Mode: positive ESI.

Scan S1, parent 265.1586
High: [265.159 [C19H21O+ (precursor)], 247.149 [C19H19+ (H2O lost)]]
Mid: [232.125 [C18H16+•], 81.071 [C6H9+], 105.070 [C8H9+], 107.086 [C8H11+], 205.101 [C16H13+ (C3H8O lost)], 121.101 [C9H13+], 95.086 [C7H11+], 195.118 [C15H15+ (C4H6O lost)], 145.101, 219.117 [C17H15+ (C2H6O lost)], 93.070 [C7H9+], 119.086 [C9H11+], 207.118 [C16H15+ (C3H6O lost)], 79.055 [C6H7+], 223.148 [C17H19+ (C2H2O lost)], 131.086 [C10H11+], 109.101 [C8H13+], 135.117 [C10H15+], 171.081 [C12H11O+ (C7H10 lost)], 159.117 [C12H15+], 155.086 [C12H11+], 95.050 [C6H7O+], 143.086 [C11H11+], 109.065 [C7H9O+], 91.055 [C7H7+], 149.133 [C11H17+]]
Annotation: Tentatively CC12CCC3C(=CC=C4CC(O)C=CC43C)C1=CCC2=O (C19H22O2, [M+H-H2O]+). Retention time: 635 s.
Possible structures for C19H22O2 [M+H-H2O]+ (probability): CC12CCC3C(=CC=C4CC(O)C=CC43C)C1=CCC2=O (51%); not listed (49%)

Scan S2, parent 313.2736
High: [313.274 [C19H37O3+ (precursor)], 95.086 [C7H11+]]
Mid: [81.071 [C6H9+], 109.102 [C8H13+], 85.102 [C6H13+], 83.086 [C6H11+], 91.055 [C7H7+], 123.117 [C9H15+], 257.247, 97.102 [C7H13+], 119.086 [C9H11+], 121.101 [C9H13+], 93.070 [C7H9+], 107.086 [C8H11+], 157.101, 109.065 [C7H9O+], 253.160]
Low: [171.117, 145.101, 133.101, 159.116, 295.170, 105.070 [C8H9+], 239.237, 143.086, 197.133, 295.205, 173.096]
Annotation: Likely the lipid MG 16:0 (C19H38O4, [M+H-H2O]+). Retention time: 635 s.

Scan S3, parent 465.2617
High: [311.258, 155.010 [C3H8O5P+]]
Mid: [98.985 [H4O4P+], 83.086 [C6H11+], 447.250, 97.102 [C7H13+], 135.117 [C10H15+], 83.050 [C5H7O+], 81.071 [C6H9+], 121.101 [C9H13+], 95.086 [C7H11+], 237.221, 125.060 [C7H9O2+], 107.086 [C8H11+], 93.070 [C7H9+], 109.102 [C8H13+], 137.000 [C3H6O4P+], 79.055 [C6H7+]]
Low: [111.117 [C8H15+], 97.065 [C6H9O+], 133.101]
Annotation: Ion formula probably C22H42O8P+. Retention time: 633 s.

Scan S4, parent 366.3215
High: [89.060, 133.086, 195.123 [C8H19O5+], 349.295 [C19H41O5+ (NH3 lost)]]
Mid: [85.102 [C6H13+], 177.112, 151.097 [C6H15O4+], 107.071 [C4H11O3+]]
Low: [109.102 [C8H13+]]
Annotation: Tentatively 2-[2-[2-(2-undecoxyethoxy)ethoxy]ethoxy]ethanol, CCCCCCCCCCCOCCOCCOCCOCCO or a related isomer (C19H40O5, [M+NH4]+). Class: Organooxygen compounds. Retention time: 638 s.
Possible structures for C19H40O5 [M+NH4]+ (probability): 2-[2-[2-(2-undecoxyethoxy)ethoxy]ethoxy]ethanol, CCCCCCCCCCCOCCOCCOCCOCCO (27%); not listed (73%)

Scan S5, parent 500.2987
High: [236.149 [C10H22NO5+], 211.206 [C14H27O+], 482.384]
Mid: [95.086 [C7H11+], 144.102, 109.102 [C8H13+], 81.071 [C6H9+], 97.102 [C7H13+], 123.117 [C9H15+], 85.102 [C6H13+]]
Low: [111.117 [C8H15+], 85.029 [C4H5O2+], 321.219, 83.086 [C6H11+]]
Annotation: Ion formula probably C22H47NO9P+. This ion alone may not settle the call. Retention time: 636 s.

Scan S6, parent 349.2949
High: [89.060, 133.086, 195.123 [C8H19O5+]]
Mid: [85.102 [C6H13+], 109.102 [C8H13+], 151.097 [C6H15O4+], 177.113, 107.071 [C4H11O3+], 133.101, 95.086 [C7H11+]]
Low: [107.086 [C8H11+], 349.300 [C19H41O5+ (precursor)], 81.071 [C6H9+], 93.070 [C7H9+]]
Annotation: Tentatively 2-[2-[2-(2-undecoxyethoxy)ethoxy]ethoxy]ethanol, CCCCCCCCCCCOCCOCCOCCOCCO or a related isomer (C19H40O5, [M+H]+). Retention time: 639 s.
Possible structures for C19H40O5 [M+H]+ (probability): 2-[2-[2-(2-undecoxyethoxy)ethoxy]ethoxy]ethanol, CCCCCCCCCCCOCCOCCOCCOCCO (54%); 2-[2-[2-[2-(3-methyldecoxy)ethoxy]ethoxy]ethoxy]ethanol, CCCCCCCC(C)CCOCCOCCOCCOCCO (5%); not listed (41%)

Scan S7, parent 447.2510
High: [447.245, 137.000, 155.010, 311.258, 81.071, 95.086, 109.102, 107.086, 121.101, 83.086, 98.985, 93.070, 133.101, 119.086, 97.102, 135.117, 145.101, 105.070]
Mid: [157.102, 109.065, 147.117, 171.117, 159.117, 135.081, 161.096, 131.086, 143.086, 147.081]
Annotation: Fragments with one fitting formula: 171.117 C13H15+, 159.117 C12H15+, 157.102 C12H13+, 147.081 C10H11O+, 143.086 C11H11+, 135.117 C10H15+, 135.081 C9H11O+, 131.086 C10H11+, 121.101 C9H13+, 119.086 C9H11+, 109.102 C8H13+, 109.065 C7H9O+, 107.086 C8H11+, 105.070 C8H9+, 97.102 C7H13+, 95.086 C7H11+, 93.070 C7H9+, 83.086 C6H11+, 81.071 C6H9+. No formula scored well. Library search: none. Retention time: 635 s.

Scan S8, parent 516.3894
High: [104.108 [C5H14NO+], 516.390 [C28H54NO7+ (precursor)]]
Mid: [132.102 [C6H14NO2+], 184.074, 480.370 [C28H50NO5+ (2 H2O lost)], 86.097 [C5H12N+], 95.086 [C7H11+], 107.086 [C8H11+]]
Low: [109.101 [C8H13+], 81.071 [C6H9+], 93.071 [C7H9+], 121.102 [C9H13+]]
Annotation: Tentatively LDGCC 18:1, CCCCCCCCC=CCCCCCCCC(=O)OCC(O)COC(OCC[N+](C)(C)C)C(=O)[O-] or a related isomer (C28H53NO7, [M+H]+). A better scan would help confirm this. Retention time: 633 s.
Possible structures for C28H53NO7 [M+H]+ (probability): LDGCC 18:1, CCCCCCCCC=CCCCCCCCC(=O)OCC(O)COC(OCC[N+](C)(C)C)C(=O)[O-] (59%); not listed (41%)

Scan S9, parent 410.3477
High: [89.060, 133.086, 239.149 [C10H23O6+], 393.321]
Mid: [85.102 [C6H13+], 177.112, 243.232, 151.097 [C6H15O4+]]
Annotation: Tentatively 2-[2-[2-[2-(2-undecoxyethoxy)ethoxy]ethoxy]ethoxy]ethanol, CCCCCCCCCCCOCCOCCOCCOCCOCCO or a related isomer (C21H44O6, [M+NH4]+). Retention time: 638 s.
Possible structures for C21H44O6 [M+NH4]+ (probability): 2-[2-[2-[2-(2-undecoxyethoxy)ethoxy]ethoxy]ethoxy]ethanol, CCCCCCCCCCCOCCOCCOCCOCCOCCO (66%); CC(C)CCCCCCCCOCCOCCOCCOCCOCCO (5%); not listed (29%)

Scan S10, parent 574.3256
High: [313.274]
Mid: [144.066, 239.237 [C16H31O+], 95.086 [C7H11+], 81.071 [C6H9+], 109.102 [C8H13+], 159.117 [C12H15+], 83.086 [C6H11+], 331.284, 104.107, 84.045, 85.102 [C6H13+], 145.101, 123.117 [C9H15+], 97.102 [C7H13+], 437.342, 257.248 [C16H33O2+], 102.055]
Low: [173.133 [C13H17+], 85.029 [C4H5O2+]]
Annotation: Ion formula probably C25H52NO11S+. Retention time: 639 s.

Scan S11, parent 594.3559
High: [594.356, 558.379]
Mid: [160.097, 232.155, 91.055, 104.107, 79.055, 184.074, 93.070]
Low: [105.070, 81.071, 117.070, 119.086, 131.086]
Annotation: Fragments with one fitting formula: 105.070 C8H9+, 104.107 C5H14NO+, 93.070 C7H9+, 91.055 C7H7+, 79.055 C6H7+. No formula scored well. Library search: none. Retention time: 634 s.

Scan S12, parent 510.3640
High: [313.274, 104.108]
Mid: [239.237 [C16H31O+], 472.364, 95.086 [C7H11+], 184.074 [C9H12O4+•], 109.102 [C8H13+], 81.071 [C6H9+], 83.086 [C6H11+], 331.285 [C19H39O4+], 123.117 [C9H15+], 85.102 [C6H13+], 97.102 [C7H13+], 133.101, 132.102, 257.247]
Low: [107.086 [C8H11+], 119.086 [C9H11+], 93.070 [C7H9+], 121.102 [C9H13+], 86.097, 159.117 [C12H15+]]
Annotation: Ion formula probably C25H52NO9+. Retention time: 636 s.

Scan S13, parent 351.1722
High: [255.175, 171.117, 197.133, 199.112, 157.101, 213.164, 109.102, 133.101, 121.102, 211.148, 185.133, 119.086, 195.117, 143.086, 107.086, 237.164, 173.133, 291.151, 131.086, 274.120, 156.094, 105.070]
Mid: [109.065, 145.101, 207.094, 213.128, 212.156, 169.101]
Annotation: Fragments with one fitting formula: 157.101 C12H13+, 143.086 C11H11+, 131.086 C10H11+, 121.102 C9H13+, 119.086 C9H11+, 109.102 C8H13+, 109.065 C7H9O+, 107.086 C8H11+, 105.070 C8H9+. No formula scored well. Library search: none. Retention time: 634 s.

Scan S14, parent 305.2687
High: [89.060, 151.097 [C6H15O4+]]
Mid: [85.102 [C6H13+], 133.086, 107.071 [C4H11O3+]]
Annotation: Likely 2-[2-(2-undecoxyethoxy)ethoxy]ethanol, CCCCCCCCCCCOCCOCCOCCO or a close isomer (C17H36O4, [M+H]+). Class: Organooxygen compounds. Retention time: 637 s.
Possible structures for C17H36O4 [M+H]+ (probability): 2-[2-(2-undecoxyethoxy)ethoxy]ethanol, CCCCCCCCCCCOCCOCCOCCO (71%); 2-[2-[2-(8-methyldecoxy)ethoxy]ethoxy]ethanol, CCC(C)CCCCCCCOCCOCCOCCO (3%); not listed (26%)

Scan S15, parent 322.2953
High: [89.060, 151.097 [C6H15O4+]]
Mid: [133.086, 85.102 [C6H13+], 305.269, 107.071 [C4H11O3+]]
Annotation: Tentatively 2-[2-(2-undecoxyethoxy)ethoxy]ethanol, CCCCCCCCCCCOCCOCCOCCO or a related isomer (C17H36O4, [M+NH4]+). Class: Organooxygen compounds. Retention time: 637 s.
Possible structures for C17H36O4 [M+NH4]+ (probability): 2-[2-(2-undecoxyethoxy)ethoxy]ethanol, CCCCCCCCCCCOCCOCCOCCO (69%); 2-[2-[2-(9-methyldecoxy)ethoxy]ethoxy]ethanol, CC(C)CCCCCCCCOCCOCCOCCO (7%); not listed (24%)

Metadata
Source given for the study: environmental samples
Acquired on: Q Exactive
Study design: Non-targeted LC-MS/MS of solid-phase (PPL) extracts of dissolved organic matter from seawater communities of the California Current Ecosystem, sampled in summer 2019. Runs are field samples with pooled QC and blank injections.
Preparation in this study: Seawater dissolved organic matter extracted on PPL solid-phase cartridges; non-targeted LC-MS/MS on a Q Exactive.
Run details: extract: PPL solid-phase extraction; material: seawater dissolved organic matter, PPL extract; setting: California Current Ecosystem, summer 2019
Title: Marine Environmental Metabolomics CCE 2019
